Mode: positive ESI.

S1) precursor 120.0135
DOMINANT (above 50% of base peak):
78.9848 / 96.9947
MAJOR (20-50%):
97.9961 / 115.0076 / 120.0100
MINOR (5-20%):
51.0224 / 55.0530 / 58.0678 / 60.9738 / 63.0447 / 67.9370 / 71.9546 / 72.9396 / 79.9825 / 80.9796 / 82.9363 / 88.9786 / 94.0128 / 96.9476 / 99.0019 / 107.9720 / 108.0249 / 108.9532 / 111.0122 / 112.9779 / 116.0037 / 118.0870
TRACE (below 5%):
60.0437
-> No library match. No formula scored well. RT 0.2 min.

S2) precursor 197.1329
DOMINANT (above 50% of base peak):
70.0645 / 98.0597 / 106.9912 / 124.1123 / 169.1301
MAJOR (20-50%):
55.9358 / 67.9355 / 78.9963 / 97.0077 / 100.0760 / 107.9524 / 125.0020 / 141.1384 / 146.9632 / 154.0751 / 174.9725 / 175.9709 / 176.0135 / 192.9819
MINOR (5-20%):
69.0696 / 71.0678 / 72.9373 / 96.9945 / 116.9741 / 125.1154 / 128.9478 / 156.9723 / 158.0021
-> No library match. No formula scored well. RT 0.2 min.

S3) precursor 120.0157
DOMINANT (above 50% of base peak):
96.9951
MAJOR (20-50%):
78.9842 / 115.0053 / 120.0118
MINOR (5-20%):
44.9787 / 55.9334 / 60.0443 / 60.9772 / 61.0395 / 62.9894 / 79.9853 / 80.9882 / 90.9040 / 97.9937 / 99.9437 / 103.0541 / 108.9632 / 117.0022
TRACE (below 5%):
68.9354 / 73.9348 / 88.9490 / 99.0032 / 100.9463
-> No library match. No formula scored well. RT 0.4 min.

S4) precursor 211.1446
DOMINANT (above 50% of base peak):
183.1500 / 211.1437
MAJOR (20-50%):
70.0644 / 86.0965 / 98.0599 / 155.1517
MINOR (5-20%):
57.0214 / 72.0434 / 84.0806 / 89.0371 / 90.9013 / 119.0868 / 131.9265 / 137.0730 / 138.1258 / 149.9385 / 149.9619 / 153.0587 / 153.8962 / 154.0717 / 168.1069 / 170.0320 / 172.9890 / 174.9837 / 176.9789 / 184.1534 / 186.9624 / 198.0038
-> Ion formula probably C11H19N2O2+. RT 0.5 min.

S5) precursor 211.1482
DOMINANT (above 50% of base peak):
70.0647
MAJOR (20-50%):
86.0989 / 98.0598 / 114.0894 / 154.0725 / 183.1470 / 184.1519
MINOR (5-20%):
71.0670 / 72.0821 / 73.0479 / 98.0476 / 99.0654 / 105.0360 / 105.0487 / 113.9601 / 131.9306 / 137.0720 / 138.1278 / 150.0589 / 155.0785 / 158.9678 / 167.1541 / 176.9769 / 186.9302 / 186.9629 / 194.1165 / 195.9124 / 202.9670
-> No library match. No formula scored well. RT 0.7 min.

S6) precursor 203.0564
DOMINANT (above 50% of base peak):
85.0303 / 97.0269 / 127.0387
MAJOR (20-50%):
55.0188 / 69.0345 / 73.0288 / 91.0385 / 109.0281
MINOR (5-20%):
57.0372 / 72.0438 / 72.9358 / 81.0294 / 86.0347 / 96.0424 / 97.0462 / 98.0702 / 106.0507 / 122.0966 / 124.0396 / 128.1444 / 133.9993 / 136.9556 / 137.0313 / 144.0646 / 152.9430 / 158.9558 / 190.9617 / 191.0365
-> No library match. No formula scored well. Low-mass fragments fit 124.0396 C6H6NO2+, 91.0385 C3H7O3+, 73.0288 C3H5O2+, 72.0438 C3H6NO+, 55.0188 C3H3O+. RT 0.8 min.

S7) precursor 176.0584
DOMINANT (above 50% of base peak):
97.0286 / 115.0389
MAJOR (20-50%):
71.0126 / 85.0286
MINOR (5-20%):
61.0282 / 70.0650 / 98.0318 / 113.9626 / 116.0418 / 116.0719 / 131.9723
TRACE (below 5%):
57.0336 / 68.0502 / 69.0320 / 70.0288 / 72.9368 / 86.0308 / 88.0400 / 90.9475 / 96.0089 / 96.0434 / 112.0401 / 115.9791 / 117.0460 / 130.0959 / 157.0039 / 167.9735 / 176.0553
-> Likely formula C6H9NO5 ([M+H]+, ion C6H10NO5+). Estimated probability 0.79. RT 0.8 min.
Possible structures for C6H9NO5 [M+H]+ (probability): 8,9-dihydroxy-2,6-dioxa-4-azabicyclo[3.3.1]nonan-3-one, O=C1NC2OCC(O)C(O1)C2O: 0.12 | O=C1NC2OC(CO)C(O)C2O1: 0.06 | O=C1NC2OCC(O)C(O)C2O1: 0.04 | other: 0.78

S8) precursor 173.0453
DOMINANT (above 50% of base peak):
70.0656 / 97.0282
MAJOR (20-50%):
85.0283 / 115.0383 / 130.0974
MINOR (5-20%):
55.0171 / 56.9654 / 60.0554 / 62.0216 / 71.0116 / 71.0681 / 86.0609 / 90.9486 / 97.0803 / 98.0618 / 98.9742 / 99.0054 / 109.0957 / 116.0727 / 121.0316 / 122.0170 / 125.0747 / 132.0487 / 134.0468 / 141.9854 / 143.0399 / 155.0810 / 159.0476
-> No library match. No formula scored well. Low-mass fragments fit 115.0383 C5H7O3+, 85.0283 C4H5O2+, 71.0116 C3H3O2+, 55.0171 C3H3O+. RT 0.8 min.

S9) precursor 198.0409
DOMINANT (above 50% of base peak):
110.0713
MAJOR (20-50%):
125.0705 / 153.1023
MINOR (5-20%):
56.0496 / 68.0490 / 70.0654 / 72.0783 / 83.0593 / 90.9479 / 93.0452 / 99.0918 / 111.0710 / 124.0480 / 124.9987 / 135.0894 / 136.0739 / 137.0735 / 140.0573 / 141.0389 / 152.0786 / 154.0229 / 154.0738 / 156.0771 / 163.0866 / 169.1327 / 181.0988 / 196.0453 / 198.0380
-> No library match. No formula scored well. Low-mass fragments fit 68.0490 C4H6N+, 56.0496 C3H6N+. RT 0.9 min.

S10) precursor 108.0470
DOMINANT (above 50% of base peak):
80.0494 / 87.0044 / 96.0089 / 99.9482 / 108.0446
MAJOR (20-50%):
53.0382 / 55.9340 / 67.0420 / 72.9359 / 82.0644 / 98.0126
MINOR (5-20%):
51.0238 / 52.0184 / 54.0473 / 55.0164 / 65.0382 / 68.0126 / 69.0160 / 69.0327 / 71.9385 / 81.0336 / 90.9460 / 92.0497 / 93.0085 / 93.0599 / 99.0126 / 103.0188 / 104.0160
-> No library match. No formula scored well. Low-mass fragments fit 51.0238 C4H3+. RT 0.9 min.

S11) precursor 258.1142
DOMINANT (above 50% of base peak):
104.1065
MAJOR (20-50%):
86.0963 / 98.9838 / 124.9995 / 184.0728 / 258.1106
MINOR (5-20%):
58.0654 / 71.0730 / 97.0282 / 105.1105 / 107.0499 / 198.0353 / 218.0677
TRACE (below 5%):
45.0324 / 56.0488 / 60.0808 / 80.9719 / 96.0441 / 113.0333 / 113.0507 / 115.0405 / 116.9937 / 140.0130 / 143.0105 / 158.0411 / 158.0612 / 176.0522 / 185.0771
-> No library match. No formula scored well. Low-mass fragments fit 107.0499 C7H7O+, 104.1065 C5H14NO+, 86.0963 C5H12N+, 58.0654 C3H8N+. RT 0.9 min.

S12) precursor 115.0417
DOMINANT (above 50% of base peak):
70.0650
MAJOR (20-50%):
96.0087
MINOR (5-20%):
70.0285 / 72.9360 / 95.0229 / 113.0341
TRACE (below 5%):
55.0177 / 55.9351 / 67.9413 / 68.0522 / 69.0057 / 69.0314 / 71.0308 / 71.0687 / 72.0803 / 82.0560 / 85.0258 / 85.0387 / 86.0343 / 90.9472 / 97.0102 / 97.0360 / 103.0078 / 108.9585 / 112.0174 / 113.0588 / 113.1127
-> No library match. No formula scored well. RT 0.9 min.

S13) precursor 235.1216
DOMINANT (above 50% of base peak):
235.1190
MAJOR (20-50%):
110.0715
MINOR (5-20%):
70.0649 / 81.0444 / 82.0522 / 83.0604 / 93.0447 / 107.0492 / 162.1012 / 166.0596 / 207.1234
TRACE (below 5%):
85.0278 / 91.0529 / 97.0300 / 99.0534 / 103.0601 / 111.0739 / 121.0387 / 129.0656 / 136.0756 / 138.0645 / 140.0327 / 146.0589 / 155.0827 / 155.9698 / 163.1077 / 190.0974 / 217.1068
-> Likely Cyclo(his-pro), O=C1C(Cc2cnc[nH]2)N=C(O)C2CCCN12 (C11H14N4O2, [M+H]+). Likely class: Carboxylic acids and derivatives. Estimated probability 0.82. RT 0.9 min.
Possible structures for C11H14N4O2 [M+H]+ (probability): Cyclo(his-pro), O=C1C(Cc2cnc[nH]2)N=C(O)C2CCCN12: 0.82 | other: 0.18

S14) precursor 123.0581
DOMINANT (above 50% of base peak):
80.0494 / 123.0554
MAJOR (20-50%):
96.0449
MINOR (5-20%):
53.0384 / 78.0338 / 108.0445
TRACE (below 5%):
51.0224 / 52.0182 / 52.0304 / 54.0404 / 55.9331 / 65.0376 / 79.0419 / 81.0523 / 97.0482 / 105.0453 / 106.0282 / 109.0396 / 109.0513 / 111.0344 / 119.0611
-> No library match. No formula scored well. Mass differences fit HCN to 96.0449. RT 1.0 min.

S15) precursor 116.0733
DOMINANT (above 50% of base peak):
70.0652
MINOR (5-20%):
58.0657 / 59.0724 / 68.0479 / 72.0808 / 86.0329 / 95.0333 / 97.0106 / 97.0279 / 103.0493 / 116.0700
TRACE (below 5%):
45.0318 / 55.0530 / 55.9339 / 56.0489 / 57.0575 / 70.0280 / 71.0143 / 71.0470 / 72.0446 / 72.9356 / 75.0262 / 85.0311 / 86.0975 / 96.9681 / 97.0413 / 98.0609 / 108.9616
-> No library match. No formula scored well. RT 1.0 min.

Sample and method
Acquired on: Xevo G2 Q-Tof
Run type: medium control
Dataset: Stachybotrys at
